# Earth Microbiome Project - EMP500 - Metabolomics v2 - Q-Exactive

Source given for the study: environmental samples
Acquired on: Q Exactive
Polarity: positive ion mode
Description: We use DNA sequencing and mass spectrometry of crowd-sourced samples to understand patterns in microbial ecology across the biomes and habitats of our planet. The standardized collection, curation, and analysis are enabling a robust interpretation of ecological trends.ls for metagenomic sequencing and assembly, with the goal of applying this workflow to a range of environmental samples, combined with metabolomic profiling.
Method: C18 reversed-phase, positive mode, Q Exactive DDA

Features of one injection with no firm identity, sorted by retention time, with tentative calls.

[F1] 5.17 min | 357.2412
tall [>40%]: 67.055 [C5H7+] 69.070 [C5H9+] 79.054 [C6H7+] 81.070 [C6H9+] 91.054 [C7H7+] 93.070 [C7H9+] 95.085 [C7H11+] 105.070 [C8H9+] 107.085 [C8H11+] 109.065 [C7H9O+] 117.070 [C9H9+] 119.085 [C9H11+] 129.070 [C10H9+] 131.086 [C10H11+] 143.085 [C11H11+] 145.101 [C11H13+] 149.096 [C10H13O+] 157.101 [C12H13+] 169.101 [C13H13+] 339.195 357.243 [C23H33O3+ (precursor)] | medium [10-40%]: 95.049 [C6H7O+]
ID: Ion formula probably C23H33O3+.

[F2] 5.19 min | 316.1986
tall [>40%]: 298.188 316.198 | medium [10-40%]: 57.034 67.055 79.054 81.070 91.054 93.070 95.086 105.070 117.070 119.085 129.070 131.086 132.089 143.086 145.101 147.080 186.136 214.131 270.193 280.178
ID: Ion formula C20H27O3+; adduct and structure open. What was isolated is the M+1 isotope of that ion.

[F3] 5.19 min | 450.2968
tall [>40%]: 104.107 [C5H14NO+] | medium [10-40%]: 86.096 [C5H12N+] 184.073 [C5H15NO4P+] | short [<10%]: 60.081 [C3H10N+] 118.086 [C5H12NO2+] 125.000 [C2H6O4P+] 450.298 [C22H45NO6P+ (precursor)]
ID: A weak lead: LPC O-14:2, C22H44NO6P, [M+H]+.

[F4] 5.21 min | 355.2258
tall [>40%]: 81.070 [C6H9+] 205.083 355.227 [C23H31O3+ (precursor)] | medium [10-40%]: 67.055 [C5H7+] 69.070 [C5H9+] 79.054 [C6H7+] 91.054 [C7H7+] 93.070 [C7H9+] 95.085 [C7H11+] 105.070 [C8H9+] 109.065 [C7H9O+] 117.070 [C9H9+] 129.070 [C10H9+] 131.085 [C10H11+] 143.085 [C11H11+] 145.101 [C11H13+] 155.085 [C12H11+] 157.101 [C12H13+] 169.101 [C13H13+] 183.117 [C14H15+] 323.200 [C22H27O2+] 337.178
ID: Ion formula probably C23H31O3+. A better scan would help confirm this.

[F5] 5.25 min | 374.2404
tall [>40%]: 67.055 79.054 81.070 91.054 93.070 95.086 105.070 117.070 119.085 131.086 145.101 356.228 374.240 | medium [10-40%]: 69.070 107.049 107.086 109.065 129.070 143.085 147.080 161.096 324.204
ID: Small ions: 145.101 C11H13+, 143.085 C11H11+, 131.086 C10H11+, 129.070 C10H9+, 119.085 C9H11+, 117.070 C9H9+, 109.065 C7H9O+, 107.086 C8H11+, 107.049 C7H7O+, 105.070 C8H9+, 95.086 C7H11+, 93.070 C7H9+, 91.054 C7H7+, 81.070 C6H9+, 79.054 C6H7+, 69.070 C5H9+, 67.055 C5H7+. Often a marker: 91.054 (benzyl or tropylium); isomers are possible.

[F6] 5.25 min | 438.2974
tall [>40%]: 104.107 [C5H14NO+] | medium [10-40%]: 86.096 [C5H12N+] 184.073 [C5H15NO4P+] 438.297 [C21H45NO6P+ (precursor)] | short [<10%]: 60.081 [C3H10N+] 118.086 [C5H12NO2+] 125.000 [C2H6O4P+]
ID: A weak lead: LPC O-13:1, C21H44NO6P, [M+H]+.

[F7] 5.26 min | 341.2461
tall [>40%]: 79.054 [C6H7+] 81.070 [C6H9+] 91.054 [C7H7+] 93.070 [C7H9+] 95.085 [C7H11+] 105.070 [C8H9+] 117.070 [C9H9+] 119.085 [C9H11+] 129.070 [C10H9+] 131.085 [C10H11+] 133.101 [C10H13+] 143.085 [C11H11+] 145.101 [C11H13+] 155.085 [C12H11+] 157.101 [C12H13+] 169.101 [C13H13+] 171.117 [C13H15+] 183.117 [C14H15+] 185.132 [C14H17+] 199.148 [C15H19+] 323.200 341.248 [C23H33O2+ (precursor)]
ID: Ion formula C23H33O2+; adduct and structure open.

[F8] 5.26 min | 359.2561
tall [>40%]: 67.055 [C5H7+] 79.054 [C6H7+] 81.070 [C6H9+] 91.054 [C7H7+] 93.070 [C7H9+] 105.070 [C8H9+] 107.085 [C8H11+] 109.065 [C7H9O+] 117.070 [C9H9+] 119.086 [C9H11+] 129.070 [C10H9+] 131.086 [C10H11+] 133.101 [C10H13+] 145.101 [C11H13+] 149.096 [C10H13O+] 157.101 [C12H13+] 341.210 | medium [10-40%]: 69.070 [C5H9+] 95.086 [C7H11+] 143.085 [C11H11+] 171.117 [C13H15+] 173.132 [C13H17+]
ID: Ion formula probably C23H35O3+.

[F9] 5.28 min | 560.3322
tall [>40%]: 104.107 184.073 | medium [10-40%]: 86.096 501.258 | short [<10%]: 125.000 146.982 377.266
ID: Neutral losses: C3H9N to 501.258. Formula candidates: C26H52NNaO8P+ (97% of fragment height). The first would be C26H52NO8P as [M+Na]+. Under C26H52NNaO8P+: fragment formulas: 501.258 C23H43NaO8P+, 377.266 C21H38NaO4+, 146.982 C2H5NaO4P+, 104.107 C5H14NO+, 86.096 C5H12N+.

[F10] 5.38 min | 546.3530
tall [>40%]: 104.107 [C5H14NO+] 184.073 487.281 [C23H45NaO7P+] | medium [10-40%]: 86.097 [C5H12N+] | short [<10%]: 125.000 146.982 [C2H5NaO4P+] 546.358 [C26H54NNaO7P+ (precursor)]
ID: Ion formula probably C26H54NNaO7P+. Class: Glycerophospholipids.

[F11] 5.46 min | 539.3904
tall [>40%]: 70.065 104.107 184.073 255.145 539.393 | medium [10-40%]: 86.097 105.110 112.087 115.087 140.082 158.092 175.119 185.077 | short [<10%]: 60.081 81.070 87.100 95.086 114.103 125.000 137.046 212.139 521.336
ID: Small ions: 158.092 C6H12N3O2+, 140.082 C6H10N3O+, 137.046 C5H5N4O+, 115.087 C5H11N2O+, 112.087 C5H10N3+, 104.107 C5H14NO+, 86.097 C5H12N+, 70.065 C4H8N+, 60.081 C3H10N+. Often a marker: 104.107 (choline), 70.065 (proline immonium); isomers are possible.

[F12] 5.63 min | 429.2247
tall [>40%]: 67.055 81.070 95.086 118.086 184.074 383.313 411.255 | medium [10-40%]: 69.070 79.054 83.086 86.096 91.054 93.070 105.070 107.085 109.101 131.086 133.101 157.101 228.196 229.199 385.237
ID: Small ions: 157.101 C12H13+, 133.101 C10H13+, 131.086 C10H11+, 118.086 C5H12NO2+, 109.101 C8H13+, 107.085 C8H11+, 105.070 C8H9+, 95.086 C7H11+, 93.070 C7H9+, 91.054 C7H7+, 86.096 C5H12N+, 83.086 C6H11+, 81.070 C6H9+, 79.054 C6H7+, 69.070 C5H9+, 67.055 C5H7+. Often a marker: 91.054 (benzyl or tropylium); isomers are possible.

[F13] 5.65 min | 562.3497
tall [>40%]: 104.107 [C5H14NO+] 184.073 [C5H15NO4P+] | medium [10-40%]: 86.096 [C5H12N+] | short [<10%]: 60.081 [C3H10N+] 125.000 [C2H6O4P+] 562.349 [C28H53NO8P+ (precursor)]
ID: Probably PC 20:2, C28H52NO8P, as [M+H]+.

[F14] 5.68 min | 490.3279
tall [>40%]: 104.107 [C5H14NO+] | medium [10-40%]: 86.096 [C5H12N+] 146.982 285.242 [C17H33O3+] 431.217 | short [<10%]: 336.326 [C22H42NO+]
ID: A weak lead: LPC 17:1, C25H50NO7P, [M+H-H2O]+.

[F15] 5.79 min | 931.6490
tall [>40%]: 104.107 [C5H14NO+] | medium [10-40%]: 184.073 [C5H15NO4P+] 466.329 [C23H49NO6P+] | short [<10%]: 86.097 [C5H12N+] 125.000 [C2H6O4P+]
ID: A weak lead: LPC O-15:1, C23H48NO6P, [2M+H]+. This ion alone may not settle the call.

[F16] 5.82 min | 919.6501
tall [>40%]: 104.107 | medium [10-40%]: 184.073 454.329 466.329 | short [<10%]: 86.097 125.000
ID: Small ions: 104.107 C5H14NO+, 86.097 C5H12N+. Often a marker: 104.107 (choline); isomers are possible.

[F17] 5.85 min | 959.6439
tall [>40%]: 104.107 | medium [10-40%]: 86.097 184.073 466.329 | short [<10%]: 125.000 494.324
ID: Small ions: 104.107 C5H14NO+, 86.097 C5H12N+. Often a marker: 104.107 (choline); isomers are possible.

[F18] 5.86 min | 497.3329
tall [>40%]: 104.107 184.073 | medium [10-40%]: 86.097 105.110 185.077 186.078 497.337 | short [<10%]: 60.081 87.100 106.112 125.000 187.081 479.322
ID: Small ions: 104.107 C5H14NO+, 86.097 C5H12N+, 60.081 C3H10N+. Often a marker: 104.107 (choline); isomers are possible.

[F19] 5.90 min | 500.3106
tall [>40%]: 104.107 [C5H14NO+] 441.238 [C21H39NaO6P+] | medium [10-40%]: 86.097 [C5H12N+] | short [<10%]: 146.982 [C2H5NaO4P+] 500.310 [C24H48NNaO6P+ (precursor)]
ID: A weak lead: LPC O-16:2, C24H48NO6P, [M+Na]+.

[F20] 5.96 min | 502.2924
tall [>40%]: 104.107 [C5H14NO+] 443.253 [C21H41NaO6P+] | medium [10-40%]: 86.097 [C5H12N+] | short [<10%]: 146.982 [C2H5NaO4P+]
ID: Probably LPE 18:1, C23H46NO7P, as [M+Na]+.

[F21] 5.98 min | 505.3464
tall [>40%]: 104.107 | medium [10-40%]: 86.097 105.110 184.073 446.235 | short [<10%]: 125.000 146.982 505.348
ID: A weak lead: LPC O-18:3, C26H50NO6P, [M+H]+. What was isolated is the M+1 isotope of that ion.

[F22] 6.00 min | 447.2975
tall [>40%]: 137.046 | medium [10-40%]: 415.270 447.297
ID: Neutral losses: CH4O to 415.270. Small ions: 137.046 C5H5N4O+.
